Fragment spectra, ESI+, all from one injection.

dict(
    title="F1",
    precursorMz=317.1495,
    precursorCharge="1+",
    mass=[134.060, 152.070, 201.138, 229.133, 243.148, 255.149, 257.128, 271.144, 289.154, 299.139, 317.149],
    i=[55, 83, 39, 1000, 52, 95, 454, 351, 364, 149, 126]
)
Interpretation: C17H21N2O4+; most likely C17H20N2O4 as [M+H]+. No structure assigned. It comes off at 6.0 min.
Candidates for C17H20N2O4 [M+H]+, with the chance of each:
- 0.11 CCC1=C(C)C(=O)NC1=Cc1[nH]c(C=O)c(CCC(=O)O)c1C (in silico)
- 0.05 CCC1=C(C)C(=Cc2[nH]c(C=O)c(CCC(=O)O)c2C)NC1=O (in silico)
- 0.84 something else
Fragment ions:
- 134.060: C8H8NO+ (loss of C9H13NO3)
- 152.070: C8H10NO2+ (loss of C9H11NO2)
- 229.133: C14H17N2O+ (loss of C3H4O3)
- 255.149: C16H19N2O+ (loss of CH2O3)
- 257.128: C15H17N2O2+ (loss of C2H4O2)
- 317.149: C17H21N2O4+ (precursor)

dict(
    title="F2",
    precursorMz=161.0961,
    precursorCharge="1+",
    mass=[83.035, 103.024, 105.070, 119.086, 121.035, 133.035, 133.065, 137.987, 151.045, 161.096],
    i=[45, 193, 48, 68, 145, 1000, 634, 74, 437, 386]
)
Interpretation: Ion formula C11H13O+; adduct and structure open. It comes off at 6.2 min.

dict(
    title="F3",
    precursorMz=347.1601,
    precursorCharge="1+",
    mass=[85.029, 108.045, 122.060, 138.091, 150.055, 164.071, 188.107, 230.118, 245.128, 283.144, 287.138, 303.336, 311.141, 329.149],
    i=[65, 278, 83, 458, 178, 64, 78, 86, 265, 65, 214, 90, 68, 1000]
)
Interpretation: C18H23N2O5+; most likely C18H22N2O5 as [M+H]+. No structure assigned. It comes off at 6.2 min.

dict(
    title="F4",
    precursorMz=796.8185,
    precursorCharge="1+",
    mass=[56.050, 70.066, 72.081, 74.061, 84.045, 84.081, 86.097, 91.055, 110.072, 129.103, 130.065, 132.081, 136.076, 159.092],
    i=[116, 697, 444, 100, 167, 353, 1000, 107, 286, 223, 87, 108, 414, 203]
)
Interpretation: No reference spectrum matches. No formula scored well. By mass alone: 159.092 C10H11N2+, 136.076 C8H10NO+, 132.081 C9H10N+, 130.065 C9H8N+, 129.103 C6H13N2O+, 110.072 C5H8N3+, 91.055 C7H7+, 86.097 C5H12N+, 84.081 C5H10N+, 84.045 C4H6NO+, 74.061 C3H8NO+, 72.081 C4H10N+, 70.066 C4H8N+. Often a marker: 159.092 (tryptophan immonium), 136.076 (tyrosine immonium), 110.072 (histidine immonium); isomers are possible. It comes off at 6.6 min.

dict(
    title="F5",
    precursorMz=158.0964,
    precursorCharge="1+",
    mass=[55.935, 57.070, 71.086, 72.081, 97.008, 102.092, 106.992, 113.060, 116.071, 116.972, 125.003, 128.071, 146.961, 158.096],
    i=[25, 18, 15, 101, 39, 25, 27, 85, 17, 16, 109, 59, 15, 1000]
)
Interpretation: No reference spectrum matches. No formula scored well. By mass alone: 57.070 C4H9+. It comes off at 6.7 min.

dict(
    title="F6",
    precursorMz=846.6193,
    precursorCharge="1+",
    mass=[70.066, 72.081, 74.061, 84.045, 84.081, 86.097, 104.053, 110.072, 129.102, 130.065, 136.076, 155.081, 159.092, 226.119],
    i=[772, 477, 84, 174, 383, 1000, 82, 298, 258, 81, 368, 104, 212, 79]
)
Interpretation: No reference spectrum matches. No formula scored well. By mass alone: 159.092 C10H11N2+, 136.076 C8H10NO+, 130.065 C9H8N+, 129.102 C6H13N2O+, 110.072 C5H8N3+, 86.097 C5H12N+, 84.081 C5H10N+, 84.045 C4H6NO+, 74.061 C3H8NO+, 72.081 C4H10N+, 70.066 C4H8N+. Often a marker: 159.092 (tryptophan immonium), 136.076 (tyrosine immonium), 110.072 (histidine immonium); isomers are possible. It comes off at 6.9 min.

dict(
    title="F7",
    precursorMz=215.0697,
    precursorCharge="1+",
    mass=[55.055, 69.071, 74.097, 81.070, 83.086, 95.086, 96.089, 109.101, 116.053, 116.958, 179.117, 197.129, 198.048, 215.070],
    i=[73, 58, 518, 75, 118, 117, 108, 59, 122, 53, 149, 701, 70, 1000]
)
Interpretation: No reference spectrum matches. No formula scored well. By mass alone: 95.086 C7H11+, 81.070 C6H9+, 74.097 C4H12N+, 55.055 C4H7+. It comes off at 6.9 min.

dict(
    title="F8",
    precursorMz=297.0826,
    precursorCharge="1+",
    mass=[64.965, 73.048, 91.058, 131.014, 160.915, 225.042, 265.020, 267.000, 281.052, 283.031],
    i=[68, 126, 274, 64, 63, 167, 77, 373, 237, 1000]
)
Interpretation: Probably not a sample metabolite as such: iron adduct ion, FeC10H25O4S+. It comes off at 6.9 min.

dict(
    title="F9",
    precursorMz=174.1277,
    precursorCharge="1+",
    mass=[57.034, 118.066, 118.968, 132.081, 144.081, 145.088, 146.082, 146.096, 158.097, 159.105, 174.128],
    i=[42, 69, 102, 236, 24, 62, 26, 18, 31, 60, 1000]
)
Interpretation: [M+H]+ of C12H15N; probably 2,2,4-Trimethyl-1,2-dihydroquinoline, CC1=CC(C)(C)Nc2ccccc21 or a near isomer. It comes off at 7.1 min.
Candidates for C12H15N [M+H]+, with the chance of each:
- 0.40 2,2,4-Trimethyl-1,2-dihydroquinoline, CC1=CC(C)(C)Nc2ccccc21
- 0.60 something else
Fragment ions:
- 118.066: C8H8N+ (loss of C4H8)
- 132.081: C9H10N+ (loss of C3H6)
- 144.081: C10H10N+ (loss of C2H6)
- 145.088: C10H11N+•
- 146.096: C10H12N+ (loss of C2H4)
- 158.097: C11H12N+ (loss of CH4)
- 159.105: C11H13N+•
- 174.128: C12H16N+ (precursor)

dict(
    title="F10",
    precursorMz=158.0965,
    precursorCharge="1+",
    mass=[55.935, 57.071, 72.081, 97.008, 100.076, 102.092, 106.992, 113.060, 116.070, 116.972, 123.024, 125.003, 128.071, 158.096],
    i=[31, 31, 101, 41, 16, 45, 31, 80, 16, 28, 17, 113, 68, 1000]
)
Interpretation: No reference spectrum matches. No formula scored well. It comes off at 7.1 min.

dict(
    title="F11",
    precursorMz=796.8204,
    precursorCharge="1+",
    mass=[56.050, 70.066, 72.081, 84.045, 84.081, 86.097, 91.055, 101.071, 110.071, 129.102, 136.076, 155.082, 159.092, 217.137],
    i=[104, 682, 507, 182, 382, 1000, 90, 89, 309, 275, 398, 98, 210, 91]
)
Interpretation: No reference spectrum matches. No formula scored well. By mass alone: 159.092 C10H11N2+, 155.082 C7H11N2O2+, 136.076 C8H10NO+, 129.102 C6H13N2O+, 110.071 C5H8N3+, 101.071 C4H9N2O+, 91.055 C7H7+, 86.097 C5H12N+, 84.081 C5H10N+, 84.045 C4H6NO+, 72.081 C4H10N+, 70.066 C4H8N+. Often a marker: 159.092 (tryptophan immonium), 136.076 (tyrosine immonium), 110.071 (histidine immonium); isomers are possible. It comes off at 7.2 min.

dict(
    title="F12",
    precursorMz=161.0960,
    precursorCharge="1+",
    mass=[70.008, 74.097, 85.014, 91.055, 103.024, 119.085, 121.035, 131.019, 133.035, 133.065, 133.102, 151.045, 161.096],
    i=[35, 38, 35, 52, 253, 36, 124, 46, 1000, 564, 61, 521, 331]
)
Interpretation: Ion formula C11H13O+; adduct and structure open. Much of the strong signal is not assigned to this ion. It comes off at 7.3 min.

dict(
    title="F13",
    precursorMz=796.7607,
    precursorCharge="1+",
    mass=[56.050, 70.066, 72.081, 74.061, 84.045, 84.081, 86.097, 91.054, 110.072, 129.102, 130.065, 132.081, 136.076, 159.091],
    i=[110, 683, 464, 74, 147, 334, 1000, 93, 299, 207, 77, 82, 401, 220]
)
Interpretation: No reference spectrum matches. No formula scored well. By mass alone: 136.076 C8H10NO+, 129.102 C6H13N2O+, 110.072 C5H8N3+, 91.054 C7H7+, 86.097 C5H12N+, 84.081 C5H10N+, 74.061 C3H8NO+, 72.081 C4H10N+, 70.066 C4H8N+. Often a marker: 136.076 (tyrosine immonium), 110.072 (histidine immonium), 86.097 (leucine or isoleucine immonium); isomers are possible. It comes off at 7.3 min.

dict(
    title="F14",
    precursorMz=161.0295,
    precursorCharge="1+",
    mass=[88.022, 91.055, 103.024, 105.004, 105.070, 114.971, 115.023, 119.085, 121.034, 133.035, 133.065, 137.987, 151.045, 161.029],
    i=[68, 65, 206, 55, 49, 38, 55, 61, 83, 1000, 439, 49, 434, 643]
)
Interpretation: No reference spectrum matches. No formula scored well. Mass differences fit CO to 133.035. It comes off at 7.4 min.

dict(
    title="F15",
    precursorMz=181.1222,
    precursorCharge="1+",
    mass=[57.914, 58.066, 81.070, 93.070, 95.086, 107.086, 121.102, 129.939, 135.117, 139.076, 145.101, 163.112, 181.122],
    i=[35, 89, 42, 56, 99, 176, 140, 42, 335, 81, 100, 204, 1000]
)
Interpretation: Tentatively Dihydroactinidiolide, CC1(C)CCCC2(C)OC(=O)C=C12 (C11H16O2, [M+H]+). Class: Benzofurans. It comes off at 7.4 min.
Candidates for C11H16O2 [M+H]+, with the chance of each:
- 0.58 Dihydroactinidiolide, CC1(C)CCCC2(C)OC(=O)C=C12
- 0.42 something else
Fragment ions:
- 81.070: C6H9+ (loss of C5H8O2)
- 93.070: C7H9+ (loss of C4H8O2)
- 95.086: C7H11+ (loss of C4H6O2)
- 107.086: C8H11+ (loss of C3H6O2)
- 121.102: C9H13+ (loss of C2H4O2)
- 135.117: C10H15+ (loss of CH2O2)
- 139.076: C8H11O2+ (loss of C3H6)
- 145.101: C11H13+ (loss of 2 H2O)
- 163.112: C11H15O+ (loss of H2O)
- 181.122: C11H17O2+ (precursor)

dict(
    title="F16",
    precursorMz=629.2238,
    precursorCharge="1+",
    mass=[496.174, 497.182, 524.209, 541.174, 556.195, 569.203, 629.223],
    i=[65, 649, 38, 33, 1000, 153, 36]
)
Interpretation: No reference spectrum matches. Candidate ion formulas, none certain: C33H33N4O9+ (93% of fragment height). Mass differences fit C2H4O2 to 569.203, C5H8O4 to 497.182. It comes off at 7.5 min.

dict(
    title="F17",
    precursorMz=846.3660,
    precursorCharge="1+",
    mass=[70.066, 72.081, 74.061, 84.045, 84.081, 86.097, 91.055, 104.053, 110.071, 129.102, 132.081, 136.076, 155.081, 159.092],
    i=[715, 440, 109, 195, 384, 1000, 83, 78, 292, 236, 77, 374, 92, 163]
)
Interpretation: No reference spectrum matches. No formula scored well. By mass alone: 159.092 C10H11N2+, 136.076 C8H10NO+, 132.081 C9H10N+, 129.102 C6H13N2O+, 110.071 C5H8N3+, 91.055 C7H7+, 86.097 C5H12N+, 84.081 C5H10N+, 84.045 C4H6NO+, 74.061 C3H8NO+, 72.081 C4H10N+, 70.066 C4H8N+. Often a marker: 159.092 (tryptophan immonium), 136.076 (tyrosine immonium), 110.071 (histidine immonium); isomers are possible. It comes off at 7.7 min.

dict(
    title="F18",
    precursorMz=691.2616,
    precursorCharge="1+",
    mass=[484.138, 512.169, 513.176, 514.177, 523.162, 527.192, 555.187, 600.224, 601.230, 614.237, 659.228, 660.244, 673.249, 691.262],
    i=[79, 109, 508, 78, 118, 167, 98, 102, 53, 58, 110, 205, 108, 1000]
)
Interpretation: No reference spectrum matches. Candidate ion formulas, none certain: C32H40FN4O12+ (79% of fragment height). If right, neutral C32H39FN4O12, [M+H]+. Under C32H40FN4O12+: assigned ions: 555.187 C29H31O11+, 527.192 C28H31O10+, 484.138 C20H23FN3O10+. It comes off at 7.7 min.

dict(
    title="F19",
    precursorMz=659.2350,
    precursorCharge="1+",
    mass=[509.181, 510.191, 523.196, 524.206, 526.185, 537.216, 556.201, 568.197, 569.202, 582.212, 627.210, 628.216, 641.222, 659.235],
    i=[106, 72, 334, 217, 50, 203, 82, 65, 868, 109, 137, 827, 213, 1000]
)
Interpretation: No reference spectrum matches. Candidate ion formulas, none certain: C34H35N4O10+ (84% of fragment height). Mass differences fit CH4O to 627.210. It comes off at 7.8 min.

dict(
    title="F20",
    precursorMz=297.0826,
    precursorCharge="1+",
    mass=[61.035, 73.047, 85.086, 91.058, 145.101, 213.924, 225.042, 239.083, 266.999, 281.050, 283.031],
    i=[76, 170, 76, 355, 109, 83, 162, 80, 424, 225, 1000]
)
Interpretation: Probably not a sample metabolite as such: iron adduct ion, FeC10H25O4S+. It comes off at 7.8 min.

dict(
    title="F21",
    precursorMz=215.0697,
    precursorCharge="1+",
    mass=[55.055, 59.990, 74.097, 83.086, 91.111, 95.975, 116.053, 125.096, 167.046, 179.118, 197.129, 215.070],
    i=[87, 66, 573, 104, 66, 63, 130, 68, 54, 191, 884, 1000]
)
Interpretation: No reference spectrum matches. No formula scored well. By mass alone: 74.097 C4H12N+. It comes off at 8.0 min.

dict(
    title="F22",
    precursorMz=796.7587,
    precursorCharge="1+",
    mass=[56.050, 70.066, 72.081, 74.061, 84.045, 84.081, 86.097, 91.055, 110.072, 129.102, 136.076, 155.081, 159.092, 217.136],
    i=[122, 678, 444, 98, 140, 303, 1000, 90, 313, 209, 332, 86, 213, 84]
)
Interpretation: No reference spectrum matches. No formula scored well. By mass alone: 159.092 C10H11N2+, 136.076 C8H10NO+, 129.102 C6H13N2O+, 110.072 C5H8N3+, 91.055 C7H7+, 86.097 C5H12N+, 84.081 C5H10N+, 84.045 C4H6NO+, 74.061 C3H8NO+, 72.081 C4H10N+, 70.066 C4H8N+. Often a marker: 159.092 (tryptophan immonium), 136.076 (tyrosine immonium), 110.072 (histidine immonium); isomers are possible. It comes off at 8.1 min.

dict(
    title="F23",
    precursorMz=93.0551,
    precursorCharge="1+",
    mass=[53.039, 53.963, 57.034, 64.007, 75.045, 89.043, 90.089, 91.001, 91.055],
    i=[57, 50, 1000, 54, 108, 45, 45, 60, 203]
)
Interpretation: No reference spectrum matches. No formula scored well. Mass differences fit H2O to 75.045, 2 H2O to 57.034. By mass alone: 75.045 C3H7O2+. It comes off at 8.2 min.

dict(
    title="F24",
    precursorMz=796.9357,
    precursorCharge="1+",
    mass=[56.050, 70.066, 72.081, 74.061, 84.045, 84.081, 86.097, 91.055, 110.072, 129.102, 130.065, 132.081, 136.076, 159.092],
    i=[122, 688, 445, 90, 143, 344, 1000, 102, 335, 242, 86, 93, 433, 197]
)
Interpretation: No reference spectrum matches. No formula scored well. By mass alone: 159.092 C10H11N2+, 136.076 C8H10NO+, 130.065 C9H8N+, 129.102 C6H13N2O+, 110.072 C5H8N3+, 91.055 C7H7+, 86.097 C5H12N+, 84.081 C5H10N+, 84.045 C4H6NO+, 72.081 C4H10N+, 70.066 C4H8N+. Often a marker: 159.092 (tryptophan immonium), 136.076 (tyrosine immonium), 110.072 (histidine immonium); isomers are possible. It comes off at 8.3 min.

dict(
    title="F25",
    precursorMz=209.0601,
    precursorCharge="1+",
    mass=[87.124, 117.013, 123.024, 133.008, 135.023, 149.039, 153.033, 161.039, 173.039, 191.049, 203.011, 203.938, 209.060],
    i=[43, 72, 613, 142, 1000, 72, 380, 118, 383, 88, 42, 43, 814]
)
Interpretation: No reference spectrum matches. Candidate ion formulas, none certain: C14H9O2+ (76% of fragment height). Mass differences fit 2 H2O to 173.039. It comes off at 8.3 min.

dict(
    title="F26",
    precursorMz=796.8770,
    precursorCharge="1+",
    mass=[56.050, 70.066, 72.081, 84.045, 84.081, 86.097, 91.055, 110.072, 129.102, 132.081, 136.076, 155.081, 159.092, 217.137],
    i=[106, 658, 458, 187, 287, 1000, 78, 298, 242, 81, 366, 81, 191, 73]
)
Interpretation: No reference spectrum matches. No formula scored well. By mass alone: 155.081 C7H11N2O2+, 136.076 C8H10NO+, 132.081 C9H10N+, 129.102 C6H13N2O+, 110.072 C5H8N3+, 91.055 C7H7+, 86.097 C5H12N+, 84.081 C5H10N+, 84.045 C4H6NO+, 72.081 C4H10N+, 70.066 C4H8N+. Often a marker: 136.076 (tyrosine immonium), 110.072 (histidine immonium), 86.097 (leucine or isoleucine immonium); isomers are possible. It comes off at 8.3 min.

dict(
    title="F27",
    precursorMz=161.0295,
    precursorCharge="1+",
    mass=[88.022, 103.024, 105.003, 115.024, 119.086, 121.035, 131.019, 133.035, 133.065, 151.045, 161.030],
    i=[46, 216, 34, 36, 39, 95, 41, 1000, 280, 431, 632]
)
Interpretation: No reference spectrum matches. No formula scored well. Mass differences fit CO to 133.035. It comes off at 8.3 min.

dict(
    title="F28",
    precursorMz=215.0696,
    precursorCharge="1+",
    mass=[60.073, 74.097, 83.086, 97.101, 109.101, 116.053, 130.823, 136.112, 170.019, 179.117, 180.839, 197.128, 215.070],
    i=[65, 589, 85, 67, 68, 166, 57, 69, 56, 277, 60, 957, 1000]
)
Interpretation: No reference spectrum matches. No formula scored well. By mass alone: 136.112 C9H14N+, 74.097 C4H12N+. It comes off at 8.5 min.

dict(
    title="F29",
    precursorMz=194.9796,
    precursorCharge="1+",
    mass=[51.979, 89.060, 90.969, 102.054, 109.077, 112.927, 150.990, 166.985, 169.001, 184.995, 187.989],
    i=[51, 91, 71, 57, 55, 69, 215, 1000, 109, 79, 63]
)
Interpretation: Reads as inorganic or metal-containing ion. It comes off at 8.5 min.

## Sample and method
Species: Synechococcus elongatus
Instrument: Q Exactive HF
Preparation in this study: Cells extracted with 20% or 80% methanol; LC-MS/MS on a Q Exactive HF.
Sample: extract: 80% methanol; genotype: wild type; strain: PCC 7942
Dataset: Native metabolomics with CutA (E.coli) and cell extracts
